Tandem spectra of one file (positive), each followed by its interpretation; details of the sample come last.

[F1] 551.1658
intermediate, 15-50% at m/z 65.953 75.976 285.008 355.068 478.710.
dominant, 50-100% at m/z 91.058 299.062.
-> Reads as siloxane background ion. Elutes at 2.2 min.

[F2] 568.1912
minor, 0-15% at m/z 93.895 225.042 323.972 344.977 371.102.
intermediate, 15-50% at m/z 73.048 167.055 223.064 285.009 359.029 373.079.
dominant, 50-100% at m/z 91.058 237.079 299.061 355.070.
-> Reads as siloxane background ion. Elutes at 2.2 min.

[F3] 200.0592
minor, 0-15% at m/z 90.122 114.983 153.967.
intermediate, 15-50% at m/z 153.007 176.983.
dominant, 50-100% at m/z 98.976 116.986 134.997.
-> Probably not a sample metabolite as such: calcium adduct ion, CaC8H13N2Na+. Elutes at 2.3 min.

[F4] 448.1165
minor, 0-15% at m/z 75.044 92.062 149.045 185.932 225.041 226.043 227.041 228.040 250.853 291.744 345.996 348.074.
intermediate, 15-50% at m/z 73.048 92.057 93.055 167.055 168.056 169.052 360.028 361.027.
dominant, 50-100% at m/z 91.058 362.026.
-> Reads as metal adduct ion. Elutes at 2.3 min.

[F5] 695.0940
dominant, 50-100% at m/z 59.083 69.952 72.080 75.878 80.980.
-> Reads as inorganic or metal-containing ion. Elutes at 2.3 min.

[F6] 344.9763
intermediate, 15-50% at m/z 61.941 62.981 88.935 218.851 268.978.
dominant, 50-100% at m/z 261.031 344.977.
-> Reads as inorganic or metal-containing ion. Elutes at 2.4 min.

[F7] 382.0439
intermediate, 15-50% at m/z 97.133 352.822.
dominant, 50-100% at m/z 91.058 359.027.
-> Reads as siloxane background ion. This scan alone may not settle the call. Elutes at 2.4 min.

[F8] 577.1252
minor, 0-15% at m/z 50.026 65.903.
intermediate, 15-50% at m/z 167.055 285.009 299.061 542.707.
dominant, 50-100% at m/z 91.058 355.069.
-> Reads as siloxane background ion. Elutes at 2.4 min.

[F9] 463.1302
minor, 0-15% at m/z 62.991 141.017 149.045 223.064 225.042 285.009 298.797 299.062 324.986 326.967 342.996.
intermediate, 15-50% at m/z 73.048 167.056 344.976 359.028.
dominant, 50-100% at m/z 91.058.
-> Ion formula probably C23H22F3N2O3S+. Class: Organooxygen compounds. Elutes at 2.4 min.
Assigned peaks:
91.058 = C4H11S+

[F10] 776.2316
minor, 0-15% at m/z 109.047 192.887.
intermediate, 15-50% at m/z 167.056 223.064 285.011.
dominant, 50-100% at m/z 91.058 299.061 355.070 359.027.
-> Reads as siloxane background ion. Elutes at 2.4 min.

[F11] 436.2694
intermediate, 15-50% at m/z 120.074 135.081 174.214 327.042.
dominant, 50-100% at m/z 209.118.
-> [M+NH4]+ of C24H34O6, probably CC(C)OCC(O)COc1ccc(C(C)(C)c2ccc(OCC(O)CO)cc2)cc1. Class: Benzene and substituted derivatives. This scan alone may not settle the call. Elutes at 2.5 min.
Assigned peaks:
135.081 = C9H11O+
209.118 = C12H17O3+
Possible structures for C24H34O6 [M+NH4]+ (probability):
CC(C)OCC(O)COc1ccc(C(C)(C)c2ccc(OCC(O)CO)cc2)cc1 (73%)
not listed (27%)

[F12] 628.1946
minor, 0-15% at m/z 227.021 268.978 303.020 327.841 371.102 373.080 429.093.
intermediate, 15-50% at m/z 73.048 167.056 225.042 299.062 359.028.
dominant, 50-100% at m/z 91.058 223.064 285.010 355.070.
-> Reads as siloxane background ion. Elutes at 2.5 min.

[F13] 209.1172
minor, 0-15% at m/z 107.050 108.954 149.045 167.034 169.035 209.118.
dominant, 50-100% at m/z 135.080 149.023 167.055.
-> Ion formula C12H17O3+; adduct and structure open. Possibly formed in the source. Much of the strong signal is not assigned to this ion. The spectrum may be mixed. Elutes at 2.6 min.

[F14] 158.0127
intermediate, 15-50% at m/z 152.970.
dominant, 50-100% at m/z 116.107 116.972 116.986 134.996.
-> Reads as inorganic or metal-containing ion. This scan alone may not settle the call. Elutes at 2.9 min.

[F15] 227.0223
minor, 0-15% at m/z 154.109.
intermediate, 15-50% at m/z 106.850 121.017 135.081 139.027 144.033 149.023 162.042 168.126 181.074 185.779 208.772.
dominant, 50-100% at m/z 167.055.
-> Reads as siloxane background ion. Elutes at 2.9 min.

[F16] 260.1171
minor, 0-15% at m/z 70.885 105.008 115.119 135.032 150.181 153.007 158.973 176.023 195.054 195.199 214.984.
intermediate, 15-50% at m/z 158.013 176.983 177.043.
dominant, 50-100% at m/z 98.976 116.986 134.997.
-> Probably not a sample metabolite as such: calcium adduct ion, CaC10H22NO4+. Elutes at 3.0 min.

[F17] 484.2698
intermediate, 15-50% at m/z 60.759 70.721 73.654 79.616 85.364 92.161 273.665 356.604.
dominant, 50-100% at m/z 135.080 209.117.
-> Ion formula probably C28H38NO6+. Much of the strong signal is not assigned to this ion. Elutes at 3.0 min.

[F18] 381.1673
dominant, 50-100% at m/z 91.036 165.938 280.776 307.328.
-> Ion formula C21H26NaO5+; adduct and structure open. Another ion of the same compound would help confirm this. Much of the strong signal is not assigned to this ion. Elutes at 3.0 min.

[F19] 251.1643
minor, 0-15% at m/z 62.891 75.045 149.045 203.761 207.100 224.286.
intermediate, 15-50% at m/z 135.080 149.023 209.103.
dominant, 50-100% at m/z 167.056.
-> Ion formula probably C15H23O3+. The call may need more than this one scan. Much of the strong signal is not assigned to this ion. The spectrum may be mixed. Elutes at 3.0 min.

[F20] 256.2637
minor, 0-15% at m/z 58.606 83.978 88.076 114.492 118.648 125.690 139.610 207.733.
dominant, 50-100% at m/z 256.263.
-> Ion formula C16H34NO+; adduct and structure open. This scan alone may not settle the call. Elutes at 3.1 min.

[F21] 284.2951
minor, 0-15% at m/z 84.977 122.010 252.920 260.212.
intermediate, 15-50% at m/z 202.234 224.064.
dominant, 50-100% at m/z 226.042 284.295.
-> Ion formula probably C18H38NO+. Much of the strong signal is not assigned to this ion. Elutes at 3.1 min.

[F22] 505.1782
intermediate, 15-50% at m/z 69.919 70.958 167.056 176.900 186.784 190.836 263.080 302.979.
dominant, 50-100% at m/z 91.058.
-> Reads as siloxane background ion. This scan alone may not settle the call. Elutes at 3.2 min.

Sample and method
Organism or sample type: Homo sapiens
Acquired on: Thermo Scientific Q Exactive Orbitrap
Sample metadata: treatment: intracerebroventricular transplantation of allogeneic neural stem cells; time: 1 month after transplantation; clinical group: secondary progressive multiple sclerosis; material: cerebrospinal fluid; method: lipidomics positive mode; time group: FU1
Data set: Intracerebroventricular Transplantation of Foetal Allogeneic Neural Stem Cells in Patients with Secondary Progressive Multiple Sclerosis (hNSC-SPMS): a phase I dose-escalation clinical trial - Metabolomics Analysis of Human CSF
